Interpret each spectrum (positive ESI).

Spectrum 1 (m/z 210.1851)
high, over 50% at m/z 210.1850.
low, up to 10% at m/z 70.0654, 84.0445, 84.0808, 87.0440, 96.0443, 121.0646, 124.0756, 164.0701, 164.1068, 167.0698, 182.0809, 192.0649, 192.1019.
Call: Best ion formula, uncertain: C13H24NO+. Retention 36 s.

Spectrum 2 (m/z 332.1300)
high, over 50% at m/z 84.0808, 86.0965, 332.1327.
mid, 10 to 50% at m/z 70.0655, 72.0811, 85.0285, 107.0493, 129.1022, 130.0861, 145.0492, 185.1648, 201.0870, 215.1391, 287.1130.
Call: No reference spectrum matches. No formula scored well. Low-mass fragments fit 130.0861 C6H12NO2+, 129.1022 C6H13N2O+, 107.0493 C7H7O+, 86.0965 C5H12N+, 85.0285 C4H5O2+, 84.0808 C5H10N+, 72.0811 C4H10N+, 70.0655 C4H8N+. Often a marker: 86.0965 (leucine or isoleucine immonium), 84.0808 (lysine or pipecolate immonium), 70.0655 (proline immonium); isomers are possible. Retention 39 s.

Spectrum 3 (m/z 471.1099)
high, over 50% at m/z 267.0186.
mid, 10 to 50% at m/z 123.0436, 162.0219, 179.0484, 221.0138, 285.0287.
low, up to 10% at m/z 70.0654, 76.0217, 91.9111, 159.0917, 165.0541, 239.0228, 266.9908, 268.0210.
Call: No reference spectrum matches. No formula scored well. Low-mass fragments fit 123.0436 C7H7O2+, 70.0654 C4H8N+. Retention 54 s.

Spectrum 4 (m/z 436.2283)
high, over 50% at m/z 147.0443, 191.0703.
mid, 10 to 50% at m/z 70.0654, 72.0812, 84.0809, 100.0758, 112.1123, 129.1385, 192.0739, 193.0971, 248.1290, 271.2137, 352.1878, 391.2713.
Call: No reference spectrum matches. No formula scored well. Low-mass fragments fit 129.1385 C7H17N2+, 112.1123 C7H14N+, 100.0758 C5H10NO+, 84.0809 C5H10N+, 72.0812 C4H10N+, 70.0654 C4H8N+. Often a marker: 84.0809 (lysine or pipecolate immonium); isomers are possible. Retention 60 s.

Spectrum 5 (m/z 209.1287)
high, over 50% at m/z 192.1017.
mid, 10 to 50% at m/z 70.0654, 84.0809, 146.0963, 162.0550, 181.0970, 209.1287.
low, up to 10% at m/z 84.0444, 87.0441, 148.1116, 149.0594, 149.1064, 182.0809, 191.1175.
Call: Best ion formula, uncertain: C11H17N2O2+. A better scan would help confirm this. Retention 61 s.
Fragment ions: 70.0654 C4H8N+; 84.0444 C4H6NO+; 84.0809 C5H10N+; 87.0441 C4H7O2+; 146.0963 C10H12N+; 148.1116 C10H14N+; 149.0594 C9H9O2+; 149.1064 C9H13N2+; 181.0970 C9H13N2O2+; 191.1175 C11H15N2O+; 192.1017 C11H14NO2+; 209.1287 precursor

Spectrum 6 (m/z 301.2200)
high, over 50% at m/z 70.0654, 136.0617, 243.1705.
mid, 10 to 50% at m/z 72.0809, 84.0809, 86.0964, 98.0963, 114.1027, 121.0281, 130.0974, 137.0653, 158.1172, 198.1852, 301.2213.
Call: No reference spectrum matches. No formula scored well. Low-mass fragments fit 98.0963 C6H12N+, 86.0964 C5H12N+, 84.0809 C5H10N+, 72.0809 C4H10N+, 70.0654 C4H8N+. Often a marker: 86.0964 (leucine or isoleucine immonium), 84.0809 (lysine or pipecolate immonium), 70.0654 (proline immonium); isomers are possible. Retention 69 s.

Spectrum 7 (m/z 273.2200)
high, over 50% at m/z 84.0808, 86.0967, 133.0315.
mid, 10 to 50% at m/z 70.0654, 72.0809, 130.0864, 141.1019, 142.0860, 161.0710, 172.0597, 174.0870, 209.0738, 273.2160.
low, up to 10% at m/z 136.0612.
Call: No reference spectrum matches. No formula scored well. Low-mass fragments fit 72.0809 C4H10N+, 70.0654 C4H8N+. Often a marker: 70.0654 (proline immonium); isomers are possible. Retention 69 s.

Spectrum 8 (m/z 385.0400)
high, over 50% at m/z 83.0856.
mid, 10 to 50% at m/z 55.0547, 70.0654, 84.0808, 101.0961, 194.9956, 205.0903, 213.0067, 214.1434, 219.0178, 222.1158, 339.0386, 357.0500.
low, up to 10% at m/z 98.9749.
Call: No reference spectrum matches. No formula scored well. Low-mass fragments fit 101.0961 C6H13O+, 84.0808 C5H10N+, 83.0856 C6H11+, 70.0654 C4H8N+, 55.0547 C4H7+. Often a marker: 70.0654 (proline immonium); isomers are possible. Retention 77 s.

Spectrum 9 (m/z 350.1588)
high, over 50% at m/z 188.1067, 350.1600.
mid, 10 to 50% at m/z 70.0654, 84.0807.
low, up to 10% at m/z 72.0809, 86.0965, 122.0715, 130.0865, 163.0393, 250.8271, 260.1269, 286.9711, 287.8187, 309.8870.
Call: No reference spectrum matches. No formula scored well. Neutral losses: C6H10O5 to 188.1067. Low-mass fragments fit 130.0865 C6H12NO2+, 122.0715 C6H8N3+, 86.0965 C5H12N+, 84.0807 C5H10N+, 72.0809 C4H10N+, 70.0654 C4H8N+. Often a marker: 84.0807 (lysine or pipecolate immonium), 70.0654 (proline immonium); isomers are possible. Retention 80 s.

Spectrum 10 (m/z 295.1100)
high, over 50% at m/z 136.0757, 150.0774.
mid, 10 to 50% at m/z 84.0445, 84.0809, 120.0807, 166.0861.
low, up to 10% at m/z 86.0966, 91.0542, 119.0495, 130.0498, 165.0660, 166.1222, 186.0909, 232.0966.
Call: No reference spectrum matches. No formula scored well. Low-mass fragments fit 150.0774 C6H8N5+, 136.0757 C8H10NO+, 120.0807 C8H10N+, 84.0809 C5H10N+, 84.0445 C4H6NO+. Often a marker: 136.0757 (tyrosine immonium), 120.0807 (phenylalanine immonium); isomers are possible. Retention 115 s.

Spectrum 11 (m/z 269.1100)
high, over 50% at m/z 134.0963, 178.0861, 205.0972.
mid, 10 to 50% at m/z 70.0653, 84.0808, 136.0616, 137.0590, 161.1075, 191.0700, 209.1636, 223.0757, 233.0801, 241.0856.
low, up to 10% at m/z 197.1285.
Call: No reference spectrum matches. No formula scored well. Low-mass fragments fit 136.0616 C5H6N5+, 84.0808 C5H10N+, 70.0653 C4H8N+. Often a marker: 136.0616 (protonated adenine), 84.0808 (lysine or pipecolate immonium); isomers are possible. Retention 117 s.

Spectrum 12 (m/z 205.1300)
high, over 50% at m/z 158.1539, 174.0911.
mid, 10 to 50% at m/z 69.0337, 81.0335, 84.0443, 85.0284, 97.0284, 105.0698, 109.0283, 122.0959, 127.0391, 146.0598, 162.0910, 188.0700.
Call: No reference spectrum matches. No formula scored well. Low-mass fragments fit 122.0959 C8H12N+, 84.0443 C4H6NO+, 81.0335 C5H5O+, 69.0337 C4H5O+. Often a marker: 84.0443 (glutamate or glutamine fragment); isomers are possible. Retention 123 s.

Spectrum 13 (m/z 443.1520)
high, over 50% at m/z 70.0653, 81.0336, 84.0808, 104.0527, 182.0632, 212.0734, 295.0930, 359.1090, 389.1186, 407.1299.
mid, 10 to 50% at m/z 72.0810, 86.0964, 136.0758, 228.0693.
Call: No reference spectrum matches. No formula scored well. Low-mass fragments fit 136.0758 C8H10NO+, 86.0964 C5H12N+, 84.0808 C5H10N+, 81.0336 C5H5O+, 72.0810 C4H10N+, 70.0653 C4H8N+. Often a marker: 136.0758 (tyrosine immonium), 84.0808 (lysine or pipecolate immonium), 70.0653 (proline immonium); isomers are possible. Retention 134 s.

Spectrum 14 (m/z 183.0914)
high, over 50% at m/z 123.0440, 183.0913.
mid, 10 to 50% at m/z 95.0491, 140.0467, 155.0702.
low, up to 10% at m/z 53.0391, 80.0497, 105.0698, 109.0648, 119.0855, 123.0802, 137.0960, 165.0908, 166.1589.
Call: Best ion formula, uncertain: C12H11N2+. This spectrum alone may not be enough to confirm it. Some main peaks are unassigned, so the spectrum may be mixed. Retention 161 s.

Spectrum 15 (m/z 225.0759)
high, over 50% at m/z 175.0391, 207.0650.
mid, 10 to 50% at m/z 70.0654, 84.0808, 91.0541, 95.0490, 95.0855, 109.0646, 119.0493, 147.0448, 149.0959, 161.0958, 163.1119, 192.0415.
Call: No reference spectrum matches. No formula scored well. Neutral losses: H2O to 207.0650. Low-mass fragments fit 149.0959 C10H13O+, 109.0646 C7H9O+, 95.0855 C7H11+, 95.0490 C6H7O+, 91.0541 C7H7+, 70.0654 C4H8N+. Often a marker: 91.0541 (benzyl or tropylium), 70.0654 (proline immonium); isomers are possible. Retention 165 s.

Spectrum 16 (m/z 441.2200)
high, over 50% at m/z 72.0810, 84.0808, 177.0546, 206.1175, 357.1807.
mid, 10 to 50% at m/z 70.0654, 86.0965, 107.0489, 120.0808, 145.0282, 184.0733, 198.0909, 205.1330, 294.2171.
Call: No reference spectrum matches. No formula scored well. Low-mass fragments fit 120.0808 C8H10N+, 107.0489 C7H7O+, 86.0965 C5H12N+, 84.0808 C5H10N+, 72.0810 C4H10N+, 70.0654 C4H8N+. Often a marker: 120.0808 (phenylalanine immonium), 84.0808 (lysine or pipecolate immonium), 70.0654 (proline immonium); isomers are possible. Retention 167 s.

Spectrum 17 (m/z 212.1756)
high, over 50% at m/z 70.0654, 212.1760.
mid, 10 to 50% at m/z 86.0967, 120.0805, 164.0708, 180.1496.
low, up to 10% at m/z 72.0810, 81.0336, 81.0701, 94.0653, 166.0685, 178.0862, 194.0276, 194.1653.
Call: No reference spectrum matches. No formula scored well. Neutral losses: H2O to 194.1653, CH4O to 180.1496. Low-mass fragments fit 94.0653 C6H8N+, 86.0967 C5H12N+, 81.0701 C6H9+, 81.0336 C5H5O+, 72.0810 C4H10N+, 70.0654 C4H8N+. Often a marker: 86.0967 (leucine or isoleucine immonium), 70.0654 (proline immonium); isomers are possible. Retention 177 s.

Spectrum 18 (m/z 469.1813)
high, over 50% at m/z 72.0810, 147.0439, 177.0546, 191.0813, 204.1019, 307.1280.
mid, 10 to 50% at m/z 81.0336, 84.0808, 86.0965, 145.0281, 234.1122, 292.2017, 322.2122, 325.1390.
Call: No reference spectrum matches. No formula scored well. Neutral losses: C6H10O5 to 307.1280. Low-mass fragments fit 86.0965 C5H12N+, 84.0808 C5H10N+, 81.0336 C5H5O+, 72.0810 C4H10N+. Often a marker: 84.0808 (lysine or pipecolate immonium); isomers are possible. Retention 181 s.

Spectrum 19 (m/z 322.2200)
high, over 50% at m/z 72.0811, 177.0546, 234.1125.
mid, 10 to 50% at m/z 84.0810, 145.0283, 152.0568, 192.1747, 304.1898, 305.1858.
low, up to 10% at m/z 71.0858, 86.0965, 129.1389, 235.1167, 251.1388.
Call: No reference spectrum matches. No formula scored well. Low-mass fragments fit 129.1389 C7H17N2+, 86.0965 C5H12N+, 84.0810 C5H10N+, 72.0811 C4H10N+, 71.0858 C5H11+. Retention 187 s.

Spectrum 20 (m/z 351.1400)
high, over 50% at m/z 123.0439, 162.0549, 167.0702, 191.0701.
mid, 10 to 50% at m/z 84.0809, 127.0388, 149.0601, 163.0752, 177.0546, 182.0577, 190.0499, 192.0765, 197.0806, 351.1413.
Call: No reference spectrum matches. No formula scored well. Low-mass fragments fit 127.0388 C6H7O3+, 123.0439 C7H7O2+, 84.0809 C5H10N+. Often a marker: 84.0809 (lysine or pipecolate immonium); isomers are possible. Retention 205 s.

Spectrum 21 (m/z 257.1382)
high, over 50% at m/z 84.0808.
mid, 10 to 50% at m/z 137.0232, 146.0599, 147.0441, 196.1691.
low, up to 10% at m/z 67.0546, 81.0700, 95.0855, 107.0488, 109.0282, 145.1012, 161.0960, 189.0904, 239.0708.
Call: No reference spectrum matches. No formula scored well. Low-mass fragments fit 109.0282 C6H5O2+, 107.0488 C7H7O+, 95.0855 C7H11+, 84.0808 C5H10N+, 81.0700 C6H9+. Often a marker: 84.0808 (lysine or pipecolate immonium); isomers are possible. Retention 211 s.

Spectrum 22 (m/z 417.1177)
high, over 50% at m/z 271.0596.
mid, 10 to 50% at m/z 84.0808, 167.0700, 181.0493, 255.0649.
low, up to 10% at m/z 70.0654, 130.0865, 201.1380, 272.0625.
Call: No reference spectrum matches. No formula scored well. Neutral losses: C6H10O4 to 271.0596, C6H10O5 to 255.0649. Low-mass fragments fit 84.0808 C5H10N+. Often a marker: 84.0808 (lysine or pipecolate immonium); isomers are possible. Retention 219 s.

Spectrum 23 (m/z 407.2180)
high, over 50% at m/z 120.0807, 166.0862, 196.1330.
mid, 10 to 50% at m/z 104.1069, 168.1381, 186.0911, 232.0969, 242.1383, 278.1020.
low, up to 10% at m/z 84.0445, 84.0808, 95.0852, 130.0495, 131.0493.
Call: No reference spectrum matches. Ranked ion formulas (unconfirmed): C21H31N2O6+, score 0.20. Low-mass fragments fit 168.1381 C10H18NO+, 130.0495 C5H8NO3+, 120.0807 C8H10N+, 104.1069 C5H14NO+, 95.0852 C7H11+, 84.0808 C5H10N+, 84.0445 C4H6NO+. Often a marker: 120.0807 (phenylalanine immonium); isomers are possible. Retention 223 s.

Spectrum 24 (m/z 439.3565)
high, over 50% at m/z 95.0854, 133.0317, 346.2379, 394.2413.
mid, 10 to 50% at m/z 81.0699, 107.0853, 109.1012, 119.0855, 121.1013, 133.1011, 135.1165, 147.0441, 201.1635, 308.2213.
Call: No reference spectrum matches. No formula scored well. Low-mass fragments fit 135.1165 C10H15+, 133.1011 C10H13+, 121.1013 C9H13+, 119.0855 C9H11+, 109.1012 C8H13+, 107.0853 C8H11+, 95.0854 C7H11+, 81.0699 C6H9+. Retention 225 s.

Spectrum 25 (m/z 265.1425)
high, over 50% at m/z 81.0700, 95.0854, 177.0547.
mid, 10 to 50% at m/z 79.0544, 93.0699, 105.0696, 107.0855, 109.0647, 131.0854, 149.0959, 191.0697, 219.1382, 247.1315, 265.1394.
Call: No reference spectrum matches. No formula scored well. Neutral losses: H2O to 247.1315, CH2O2 to 219.1382. Low-mass fragments fit 149.0959 C10H13O+, 131.0854 C10H11+, 109.0647 C7H9O+, 107.0855 C8H11+, 105.0696 C8H9+, 95.0854 C7H11+, 93.0699 C7H9+, 81.0700 C6H9+, 79.0544 C6H7+. Retention 238 s.

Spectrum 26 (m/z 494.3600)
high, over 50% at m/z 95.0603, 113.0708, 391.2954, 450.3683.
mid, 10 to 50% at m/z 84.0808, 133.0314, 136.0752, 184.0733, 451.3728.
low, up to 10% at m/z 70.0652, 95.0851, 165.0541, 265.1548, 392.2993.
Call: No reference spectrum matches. No formula scored well. Low-mass fragments fit 136.0752 C8H10NO+, 113.0708 C5H9N2O+, 95.0603 C5H7N2+, 84.0808 C5H10N+, 70.0652 C4H8N+. Retention 250 s.

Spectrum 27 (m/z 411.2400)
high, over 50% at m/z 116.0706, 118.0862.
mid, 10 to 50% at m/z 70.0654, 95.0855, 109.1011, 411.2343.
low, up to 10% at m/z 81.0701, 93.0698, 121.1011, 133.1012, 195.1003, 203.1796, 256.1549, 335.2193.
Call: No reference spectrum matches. No formula scored well. Low-mass fragments fit 133.1012 C10H13+, 121.1011 C9H13+, 118.0862 C5H12NO2+, 116.0706 C5H10NO2+, 109.1011 C8H13+, 95.0855 C7H11+, 93.0698 C7H9+, 81.0701 C6H9+, 70.0654 C4H8N+. Often a marker: 70.0654 (proline immonium); isomers are possible. Retention 278 s.

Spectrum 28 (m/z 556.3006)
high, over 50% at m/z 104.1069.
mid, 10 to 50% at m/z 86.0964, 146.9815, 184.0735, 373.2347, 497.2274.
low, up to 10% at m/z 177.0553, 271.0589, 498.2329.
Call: C26H48NNaO8P+; most likely C26H48NO8P as [M+Na]+. No structure assigned. Likely class: Glycerophospholipids. Retention 284 s.
Fragment ions: 86.0964 C5H12N+; 104.1069 C5H14NO+; 146.9815 C2H5NaO4P+; 497.2274 C23H39NaO8P+
Structure candidates for C26H48NO8P [M+Na]+, most likely first: CCCCCc1oc(CCCCCCC(=O)OCC(O)COP(=O)([O-])OCC[N+](C)(C)C)c(C)c1C (in silico) 0.12; CCCCCc1oc(CCCCCCC(=O)OC(CO)COP(=O)([O-])OCC[N+](C)(C)C)c(C)c1C (in silico) 0.05; other 0.83

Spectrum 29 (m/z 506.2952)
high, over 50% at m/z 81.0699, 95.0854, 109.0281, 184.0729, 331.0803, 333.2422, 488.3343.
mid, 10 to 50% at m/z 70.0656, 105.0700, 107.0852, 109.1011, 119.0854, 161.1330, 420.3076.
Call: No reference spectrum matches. No formula scored well. Low-mass fragments fit 119.0854 C9H11+, 109.1011 C8H13+, 109.0281 C6H5O2+, 107.0852 C8H11+, 105.0700 C8H9+, 95.0854 C7H11+, 81.0699 C6H9+, 70.0656 C4H8N+. Often a marker: 70.0656 (proline immonium); isomers are possible. Retention 286 s.

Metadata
Source given for the study: C57BL/6N
Instrument: Q Exactive
Latitude and longitude as deposited: 42.06 N, 87.67 W
Material: control food
Time: pre sleep deprivation
Method: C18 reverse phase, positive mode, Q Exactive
Extract: methanol-water (1:1)
Title: ONR Primary - Stool
